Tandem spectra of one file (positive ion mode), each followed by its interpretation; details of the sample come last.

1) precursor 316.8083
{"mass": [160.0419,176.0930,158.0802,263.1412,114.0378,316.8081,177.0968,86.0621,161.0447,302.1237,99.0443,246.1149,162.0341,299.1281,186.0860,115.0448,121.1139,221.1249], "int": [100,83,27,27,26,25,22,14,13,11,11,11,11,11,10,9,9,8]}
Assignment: Small ions: 86.0621 C4H8NO+. Formula: undetermined. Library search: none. RT 1.1 min.

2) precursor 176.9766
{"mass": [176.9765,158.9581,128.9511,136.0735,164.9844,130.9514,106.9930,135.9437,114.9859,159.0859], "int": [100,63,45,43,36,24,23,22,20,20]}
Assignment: Reads as inorganic or metal-containing ion. This scan alone may not settle the call. RT 1.8 min.

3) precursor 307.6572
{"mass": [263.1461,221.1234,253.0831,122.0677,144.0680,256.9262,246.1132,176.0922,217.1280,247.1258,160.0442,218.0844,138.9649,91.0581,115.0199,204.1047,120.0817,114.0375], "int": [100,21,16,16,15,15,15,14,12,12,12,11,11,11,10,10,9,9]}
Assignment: Formula: undetermined. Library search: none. RT 2.0 min.

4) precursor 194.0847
{"mass": [76.0402,91.0548,148.0790,135.0461,176.1055,149.0942,107.0690,151.1031,177.0757,83.0857], "int": [100,73,32,24,24,23,21,20,17,16], "ion": ["C2H6NO2+","C7H7+","","C8H7O2+","","","","","",""]}
Assignment: [M+H]+ of C10H11NO3; best candidate, uncertain: Phenylacetylglycine, O=C(O)CNC(=O)Cc1ccccc1. This scan alone may not settle the call. RT 2.0 min.
Candidates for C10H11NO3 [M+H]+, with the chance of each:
- Phenylacetylglycine, O=C(O)CNC(=O)Cc1ccccc1 59%
- not listed 41%

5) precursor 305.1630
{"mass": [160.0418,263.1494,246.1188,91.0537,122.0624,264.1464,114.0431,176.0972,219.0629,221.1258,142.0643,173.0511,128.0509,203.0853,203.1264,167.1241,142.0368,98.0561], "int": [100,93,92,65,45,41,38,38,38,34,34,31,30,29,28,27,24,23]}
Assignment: Neutral losses: C2H2O to 263.1494. Formula: undetermined. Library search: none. RT 2.0 min.

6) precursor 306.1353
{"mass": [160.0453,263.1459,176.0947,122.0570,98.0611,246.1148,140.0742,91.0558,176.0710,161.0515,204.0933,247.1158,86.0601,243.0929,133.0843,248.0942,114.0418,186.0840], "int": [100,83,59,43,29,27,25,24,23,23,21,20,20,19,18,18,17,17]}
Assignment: Neutral losses: C2H4O2 to 246.1148. Small ions: 86.0601 C4H8NO+. Formula: undetermined. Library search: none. RT 2.1 min.

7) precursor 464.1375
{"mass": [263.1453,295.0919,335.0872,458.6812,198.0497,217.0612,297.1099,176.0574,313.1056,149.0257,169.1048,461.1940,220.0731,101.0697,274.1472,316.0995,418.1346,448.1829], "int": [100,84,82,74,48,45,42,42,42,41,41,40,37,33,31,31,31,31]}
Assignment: Small ions: 101.0697 C4H9N2O+. Tentative formulas, best first: C17H26N3O10S+ (score 0.17, explains 77%). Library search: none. RT 2.2 min.

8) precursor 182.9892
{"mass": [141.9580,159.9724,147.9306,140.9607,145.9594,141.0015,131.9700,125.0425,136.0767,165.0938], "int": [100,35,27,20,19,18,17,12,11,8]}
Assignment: Reads as inorganic or metal-containing ion. This scan alone may not settle the call. RT 2.2 min.

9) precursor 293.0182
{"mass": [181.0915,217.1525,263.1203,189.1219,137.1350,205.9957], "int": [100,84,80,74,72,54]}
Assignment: Composition C9H10N4NaO2S2+; not identified further. Another ion of the same compound would help confirm this. RT 2.4 min.

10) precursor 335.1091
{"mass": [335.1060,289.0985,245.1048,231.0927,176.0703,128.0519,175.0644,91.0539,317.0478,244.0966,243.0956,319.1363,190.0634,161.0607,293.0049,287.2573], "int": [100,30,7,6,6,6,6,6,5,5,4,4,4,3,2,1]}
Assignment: Tentative formulas, best first: C16H19N2O4S+ (score 0.61, explains 80%). The first would be C16H18N2O4S as [M+H]+. Under C16H19N2O4S+: fragments: 289.0985 C15H17N2O2S+, 244.0966 C14H14NO3+, 243.0956 C14H15N2S+, 231.0927 C16H11N2+, 176.0703 C10H10NO2+, 161.0607 C10H9O2+, 128.0519 C6H10NS+, 91.0539 C7H7+. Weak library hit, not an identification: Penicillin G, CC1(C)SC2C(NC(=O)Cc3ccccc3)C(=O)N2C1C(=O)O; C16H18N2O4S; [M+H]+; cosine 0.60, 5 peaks. RT 2.4 min.

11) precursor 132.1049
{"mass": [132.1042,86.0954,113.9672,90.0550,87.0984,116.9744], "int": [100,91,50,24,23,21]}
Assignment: Formula: undetermined. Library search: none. RT 2.5 min.

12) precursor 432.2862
{"mass": [415.2524,416.2605,133.0880,221.1380,283.1665,89.0608,417.2525,132.0719,265.1569,137.9798,237.0280,397.2346,160.0428,176.0960,371.2337,417.7593,388.8871,372.2212], "int": [100,22,19,13,9,9,7,6,6,5,5,5,4,4,4,3,3,3], "ion": ["C18H39O10+","","C6H13O3+","C10H21O5+","","C4H9O2+","","","","","","","","","","","",""]}
Assignment: [M+NH4]+ of C18H38O10, probably Nonaethylene glycol, OCCOCCOCCOCCOCCOCCOCCOCCOCCO. RT 2.6 min.
Candidates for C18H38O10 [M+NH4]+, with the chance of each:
- Nonaethylene glycol, OCCOCCOCCOCCOCCOCCOCCOCCOCCO 82%
- not listed 18%

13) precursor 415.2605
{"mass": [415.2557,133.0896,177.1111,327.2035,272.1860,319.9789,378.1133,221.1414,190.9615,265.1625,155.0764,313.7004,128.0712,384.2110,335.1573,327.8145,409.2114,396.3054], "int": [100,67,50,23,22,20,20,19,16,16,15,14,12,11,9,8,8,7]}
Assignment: Ion formula probably C18H39O10+. RT 2.6 min.

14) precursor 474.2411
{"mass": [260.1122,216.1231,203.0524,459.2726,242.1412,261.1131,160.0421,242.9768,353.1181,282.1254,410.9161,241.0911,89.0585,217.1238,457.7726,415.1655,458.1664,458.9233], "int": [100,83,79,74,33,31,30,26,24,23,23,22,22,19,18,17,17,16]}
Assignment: Neutral losses: C3H9N to 415.1655. Small ions: 89.0585 C4H9O2+. Possible markers: 89.0585 (polyethylene glycol unit). Formula: undetermined. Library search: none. RT 2.7 min.

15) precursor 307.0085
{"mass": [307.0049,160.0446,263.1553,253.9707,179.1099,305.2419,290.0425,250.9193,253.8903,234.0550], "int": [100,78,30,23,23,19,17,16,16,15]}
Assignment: Ion formula probably C10H9ClN4NaO2S+. Another ion of the same compound would help confirm this. Some main peaks are unassigned, so the spectrum may be mixed. RT 2.7 min.

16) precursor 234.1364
{"mass": [217.1064,215.9111,211.9282,156.0036,173.0828,148.1133,219.7984], "int": [100,30,26,23,17,17,11], "ion": ["C10H17O5+","","","","C8H13O4+","",""]}
Assignment: [M+NH4]+ of C10H16O5, probably Lactone G (AA-DEG), O=C1CCCCC(=O)OCCOCCO1. This scan alone may not settle the call. RT 2.7 min.
Candidates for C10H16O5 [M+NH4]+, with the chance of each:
- Lactone G (AA-DEG), O=C1CCCCC(=O)OCCOCCO1 85%
- not listed 15%

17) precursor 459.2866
{"mass": [459.2838,133.0865,89.0597,177.1153,221.1338,265.1708,283.1733,441.7754,327.1999,134.0927,419.8969,251.1227,439.1109,280.0527,203.1245,362.8865,457.2640,415.2570], "int": [100,64,35,27,25,24,15,15,15,13,13,13,12,12,11,8,8,7], "ion": ["C20H43O11+ (precursor)","C6H13O3+","C4H9O2+","","C17H17+","","C12H27O7+","","C14H31O8+","","","","","","","","","C18H39O10+"]}
Assignment: [M+H]+ of C20H42O11; best candidate, uncertain: decaethylene glycol, OCCOCCOCCOCCOCCOCCOCCOCCOCCOCCO. This scan alone may not settle the call. RT 2.7 min.
Candidates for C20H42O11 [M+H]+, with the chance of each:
- decaethylene glycol, OCCOCCOCCOCCOCCOCCOCCOCCOCCOCCO 65%
- not listed 35%

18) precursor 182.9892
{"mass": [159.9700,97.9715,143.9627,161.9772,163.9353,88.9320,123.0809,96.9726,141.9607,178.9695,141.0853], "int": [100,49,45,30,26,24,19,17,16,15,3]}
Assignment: Ion formula probably C9H4NaOS+. Some main peaks are unassigned, so the spectrum may be mixed. RT 2.7 min.

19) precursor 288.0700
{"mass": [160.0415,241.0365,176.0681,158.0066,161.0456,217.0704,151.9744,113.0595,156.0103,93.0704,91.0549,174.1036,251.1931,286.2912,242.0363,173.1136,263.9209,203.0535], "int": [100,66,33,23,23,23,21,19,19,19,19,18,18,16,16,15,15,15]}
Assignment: Formula: undetermined. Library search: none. RT 2.8 min.

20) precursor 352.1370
{"mass": [160.0436,174.0574,309.1248,176.0704,217.0603,335.1042,112.0214,146.0652,220.0451,161.0582,352.1352,136.0858,203.0885,177.1072,253.1816,264.1266,102.0362,128.0581], "int": [100,68,54,48,44,33,19,19,19,18,15,15,15,14,14,13,13,13], "ion": ["C6H10NO2S+","","C15H21N2O3S+","C10H10NO2+","C11H9N2O3+","C16H19N2O4S+","C5H6NS+","C6H12NOS+","C11H10NO2S+","C5H9N2O4+","C16H22N3O4S+ (precursor)","C7H10N3+","C13H15S+","C7H17N2OS+","","","C4H8NS+",""]}
Assignment: Likely formula C16H21N3O4S ([M+H]+, ion C16H22N3O4S+). This scan alone may not settle the call. RT 2.9 min.
Candidates, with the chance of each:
- Epicillin, CC1(C)SC2C(NC(=O)C(N)C3=CCC=CC3)C(=O)N2C1C(=O)O as [M+H]+ 30%
- Penicillin G, CC1(C)SC2C(NC(=O)Cc3ccccc3)C(=O)N2C1C(=O)O as [M+NH4]+ 4%
- CC1(C)SC2C(NC(=O)CC3=C(N)CC=CC3)C(=O)N2C1C(=O)O as [M+H]+ 3%
- CC1(C)SC(C(C=O)NC(=O)C(N)c2ccccc2)NC1C(=O)O as [M+H]+ 3%
- not listed 60%

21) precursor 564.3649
{"mass": [564.3617,547.3350,548.3336,133.0862,177.1065,447.8058,284.9010,345.8044,329.2037,89.0592,158.9067,398.2504,459.2751,499.9597,309.1779,484.0409,304.1228,384.8001], "int": [100,47,17,12,7,5,5,5,5,4,4,4,4,3,3,3,3,3], "ion": ["C24H54NO13+ (precursor)","C24H51O13+","C23H50NO13+","C6H13O3+","","","","","","C4H9O2+","","","","","","","C9H22NO10+",""]}
Assignment: Composition C24H54NO13+; not identified further. Likely class: Organooxygen compounds. This scan alone may not settle the call. RT 2.9 min.

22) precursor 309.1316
{"mass": [174.0588,128.0538,263.1208,177.1017,136.0761,100.0408,175.0625,91.0557,164.0541,146.0655,176.0563,104.0555,129.0591,292.0994,159.0883,178.1111], "int": [100,38,23,15,12,5,5,5,5,4,3,3,3,2,2,2], "ion": ["C7H12NO2S+","C6H10NS+","C14H19N2OS+","C10H13N2O+","C8H10NO+","C4H6NO2+","","C7H7+ benzyl/tropylium","C9H10NS+","","","","","","",""]}
Assignment: [M+H]+ of C15H20N2O3S, probably benzylpenilloic acid, CC1(C)SC(CNC(=O)Cc2ccccc2)NC1C(=O)O. RT 2.9 min.
Candidates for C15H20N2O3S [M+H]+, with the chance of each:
- benzylpenilloic acid, CC1(C)SC(CNC(=O)Cc2ccccc2)NC1C(=O)O 78%
- not listed 22%

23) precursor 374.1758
{"mass": [116.0714,331.1042,253.1297,231.1120,120.0782,291.0655,160.0351,347.0789,254.1366,365.0889,365.1080,117.0762,123.1164,186.0905,174.0587,115.9684,116.0949,353.1155], "int": [100,66,33,23,15,13,10,10,9,9,9,8,8,8,8,7,7,7], "ion": ["C5H10NO2+","","","C13H15N2O2+","C3H10N3O2+","","C4H6N3O4+","","","","","","C9H15+","C12H12NO+","","","",""]}
Assignment: Tentatively O=C1CCC(C(=O)NC(Cc2ccccc2)C(=O)N2CCCC2C(=O)O)N1 or a related isomer (C19H23N3O5, [M+H]+). This scan alone may not settle the call. RT 2.9 min.
Candidates, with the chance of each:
- O=C1CCC(C(=O)NC(Cc2ccccc2)C(=O)N2CCCC2C(=O)O)N1 as [M+H]+ 53%
- Glu-Phe-Pro, NC(CCC(=O)O)C(=O)NC(Cc1ccccc1)C(=O)N1CCCC1C(=O)O as [M+H-H2O]+ 6%
- not listed 41%

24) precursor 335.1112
{"mass": [220.0417,217.0636,335.1100,160.0515,203.0869,176.0692,107.0687,221.0477,333.1588,158.0633,117.0702,189.0862,97.0650,289.2207,108.0768,219.0590,308.1184,141.0502], "int": [100,88,65,24,21,21,20,19,18,16,15,15,13,12,12,12,11,11], "ion": ["","","C16H19N2O4S+ (precursor)","","C8H15N2O2S+","","","","","C7H12NOS+","C9H9+","C7H13N2O4+","C6H9O+","","","C11H11N2OS+","","C6H9N2S+"]}
Assignment: Tentatively Penicillin G, CC1(C)SC2C(NC(=O)Cc3ccccc3)C(=O)N2C1C(=O)O or a related isomer (C16H18N2O4S, [M+H]+). RT 2.9 min.
Candidates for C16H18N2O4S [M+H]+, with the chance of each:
- Penicillin G, CC1(C)SC2C(NC(=O)Cc3ccccc3)C(=O)N2C1C(=O)O 33%
- not listed 67%

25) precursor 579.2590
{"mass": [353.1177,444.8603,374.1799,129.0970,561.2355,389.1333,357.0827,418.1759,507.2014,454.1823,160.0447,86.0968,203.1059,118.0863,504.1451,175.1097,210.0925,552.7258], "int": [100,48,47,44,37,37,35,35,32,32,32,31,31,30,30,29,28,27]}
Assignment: Small ions: 118.0863 C5H12NO2+, 86.0968 C5H12N+. Possible markers: 86.0968 (leucine or isoleucine immonium). Formula: undetermined. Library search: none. RT 3.0 min.

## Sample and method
Source: Homo sapiens
Acquired on: maXis
Study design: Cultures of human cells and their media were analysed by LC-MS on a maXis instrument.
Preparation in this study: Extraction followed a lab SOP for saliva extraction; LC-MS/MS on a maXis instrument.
This injection: method: maXis; material: cell culture
Title: Human cell cultures
